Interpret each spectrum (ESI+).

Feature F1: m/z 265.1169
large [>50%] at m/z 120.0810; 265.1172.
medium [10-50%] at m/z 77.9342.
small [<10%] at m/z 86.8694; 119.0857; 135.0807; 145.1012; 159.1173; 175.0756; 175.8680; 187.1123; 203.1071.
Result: By mass alone: 135.0807 C9H11O+, 120.0810 C8H10N+, 119.0857 C9H11+. No confident formula. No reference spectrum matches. Elutes at 85 s.

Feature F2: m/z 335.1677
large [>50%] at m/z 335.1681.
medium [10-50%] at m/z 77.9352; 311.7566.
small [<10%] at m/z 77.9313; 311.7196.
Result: The ion is C13H28NaO8+. This ion alone may not settle the call. Elutes at 87 s.

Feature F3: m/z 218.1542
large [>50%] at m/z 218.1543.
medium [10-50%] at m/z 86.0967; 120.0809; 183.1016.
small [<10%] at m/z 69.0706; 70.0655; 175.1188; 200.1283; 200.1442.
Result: Likely formula C14H19NO ([M+H]+, ion C14H20NO+). Elutes at 143 s.
Peaks:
- m/z 218.1543 precursor
- m/z 200.1442 C14H18N+ (H2O lost)
- m/z 120.0809 C8H10N+ (C6H10O lost)
- m/z 86.0967 C5H12N+
- m/z 70.0655 C4H8N+
- m/z 69.0706 C5H9+

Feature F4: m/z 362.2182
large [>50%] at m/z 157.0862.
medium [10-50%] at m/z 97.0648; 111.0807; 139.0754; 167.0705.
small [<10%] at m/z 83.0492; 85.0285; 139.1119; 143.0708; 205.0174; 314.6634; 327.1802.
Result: Likely formula C17H28O7 ([M+NH4]+, ion C17H32NO7+). Elutes at 222 s.
Peaks:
- m/z 327.1802 C17H27O6+ (H2O + NH3 lost)
- m/z 167.0705 C9H11O3+
- m/z 157.0862 C8H13O3+
- m/z 143.0708 C7H11O3+
- m/z 139.1119 C9H15O+
- m/z 139.0754 C8H11O2+
- m/z 111.0807 C7H11O+
- m/z 97.0648 C6H9O+
- m/z 85.0285 C4H5O2+
- m/z 83.0492 C5H7O+
Chance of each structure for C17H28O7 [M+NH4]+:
- Monic acid A, CC(=CC(=O)O)CC1OCC(CC2OC2C(C)C(C)O)C(O)C1O 27%
- none of these 73%

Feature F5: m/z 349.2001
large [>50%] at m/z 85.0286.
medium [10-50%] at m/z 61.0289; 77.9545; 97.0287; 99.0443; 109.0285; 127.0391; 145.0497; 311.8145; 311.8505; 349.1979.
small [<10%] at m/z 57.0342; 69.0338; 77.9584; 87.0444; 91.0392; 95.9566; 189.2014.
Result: By mass alone: 145.0497 C6H9O4+, 127.0391 C6H7O3+, 109.0285 C6H5O2+, 99.0443 C5H7O2+, 97.0287 C5H5O2+, 91.0392 C3H7O3+, 87.0444 C4H7O2+, 85.0286 C4H5O2+, 69.0338 C4H5O+, 61.0289 C2H5O2+. Candidate ion formulas, none certain: C20H29O5+ (score 0.35, explains 68%). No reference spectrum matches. Elutes at 264 s.

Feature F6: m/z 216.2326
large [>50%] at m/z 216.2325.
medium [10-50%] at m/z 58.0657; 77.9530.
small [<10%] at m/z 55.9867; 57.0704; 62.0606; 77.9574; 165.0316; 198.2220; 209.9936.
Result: Likely formula C13H29NO ([M+H]+, ion C13H30NO+). Elutes at 268 s.
Peaks:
- m/z 216.2325 precursor
- m/z 198.2220 C13H28N+ (H2O lost)
- m/z 62.0606 C2H8NO+
- m/z 58.0657 C3H8N+
- m/z 57.0704 C4H9+

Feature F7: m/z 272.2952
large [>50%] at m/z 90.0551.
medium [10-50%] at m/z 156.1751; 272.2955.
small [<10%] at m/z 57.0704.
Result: Ion formula probably C17H38NO+. Some main peaks are unassigned, so the spectrum may be mixed. Elutes at 307 s.

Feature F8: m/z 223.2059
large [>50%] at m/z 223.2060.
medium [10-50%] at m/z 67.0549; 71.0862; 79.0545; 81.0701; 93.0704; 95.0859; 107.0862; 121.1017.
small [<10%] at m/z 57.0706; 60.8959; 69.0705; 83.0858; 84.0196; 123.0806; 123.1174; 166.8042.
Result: Likely formula C15H26O ([M+H]+, ion C15H27O+). Elutes at 317 s.
Peaks:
- m/z 223.2060 precursor
- m/z 123.1174 C9H15+
- m/z 123.0806 C8H11O+
- m/z 121.1017 C9H13+
- m/z 107.0862 C8H11+
- m/z 95.0859 C7H11+
- m/z 93.0704 C7H9+
- m/z 83.0858 C6H11+
- m/z 81.0701 C6H9+
- m/z 79.0545 C6H7+
- m/z 71.0862 C5H11+
- m/z 69.0705 C5H9+
- m/z 67.0549 C5H7+
- m/z 57.0706 C4H9+
Chance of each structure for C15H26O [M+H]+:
- nerolidol, C=CC(C)(O)CCC=C(C)CCC=C(C)C 11%
- Bisabolol, CC(C)=CCCC(C)(O)C1CC=C(C)CC1 9%
- none of these 80%

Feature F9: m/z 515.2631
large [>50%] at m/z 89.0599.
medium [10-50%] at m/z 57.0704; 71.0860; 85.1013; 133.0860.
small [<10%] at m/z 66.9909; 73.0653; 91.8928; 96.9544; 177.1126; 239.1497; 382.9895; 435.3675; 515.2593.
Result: By mass alone: 133.0860 C6H13O3+, 89.0599 C4H9O2+, 85.1013 C6H13+, 73.0653 C4H9O+, 71.0860 C5H11+, 57.0704 C4H9+. Candidate ion formulas, none certain: C29H39O8+ (score 0.20, explains 65%); C22H44O11P+ (score 0.08, explains 65%). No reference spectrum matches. Elutes at 355 s.

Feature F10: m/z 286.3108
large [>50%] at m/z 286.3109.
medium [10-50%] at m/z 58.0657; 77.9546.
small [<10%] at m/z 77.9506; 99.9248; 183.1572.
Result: Likely formula C18H39NO ([M+H]+, ion C18H40NO+). Elutes at 365 s.
Peaks:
- m/z 286.3109 precursor
- m/z 58.0657 C3H8N+

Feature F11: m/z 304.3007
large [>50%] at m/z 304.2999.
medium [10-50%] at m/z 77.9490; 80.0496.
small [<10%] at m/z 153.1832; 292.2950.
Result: Tentatively Cetylpyridinium, CCCCCCCCCCCCCCCC[n+]1ccccc1 or a related isomer (C21H38N, [M]+). Elutes at 383 s.

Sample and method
Sample origin: Homo sapiens
MS platform: Q Exactive
Run details: material: skin swab
Dataset: Pharm vs Control Skin study
